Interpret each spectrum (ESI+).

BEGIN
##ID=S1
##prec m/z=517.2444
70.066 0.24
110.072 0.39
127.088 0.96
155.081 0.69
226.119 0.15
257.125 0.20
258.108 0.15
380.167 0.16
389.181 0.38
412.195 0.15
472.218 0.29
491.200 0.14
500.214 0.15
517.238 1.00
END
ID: Likely formula C22H34N6O7 ([M+Na]+, ion C22H34N6NaO7+). Another ion of the same compound would help confirm this. Eluted at 34 s.
Annotated peaks: 70.066 = C4H8N+; 110.072 = C5H8N3+; 127.088 = C6H11N2O+; 472.218 = C21H31N5NaO6+ (CH3NO lost); 500.214 = C22H31N5NaO7+ (NH3 lost); 517.238 = C22H34N6NaO7+ precursor

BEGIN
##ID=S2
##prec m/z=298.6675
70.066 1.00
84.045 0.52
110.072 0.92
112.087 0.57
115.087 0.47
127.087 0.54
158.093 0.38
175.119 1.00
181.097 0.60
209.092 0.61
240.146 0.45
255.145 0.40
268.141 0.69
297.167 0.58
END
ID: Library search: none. Formula: undetermined. By mass alone: 84.045 C4H6NO+, 70.066 C4H8N+. Eluted at 35 s.

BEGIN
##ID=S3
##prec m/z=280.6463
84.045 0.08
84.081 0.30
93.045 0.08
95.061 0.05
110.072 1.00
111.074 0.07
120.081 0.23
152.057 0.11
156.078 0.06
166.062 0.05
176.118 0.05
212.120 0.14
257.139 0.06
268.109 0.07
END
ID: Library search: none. Formula: undetermined. Eluted at 34 s.

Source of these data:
Species: Homo sapiens
Mass spectrometer: maXis
Time: time point 6
Material: saliva
Extract: methanol
Title: SEED - Saliva Metabolomics
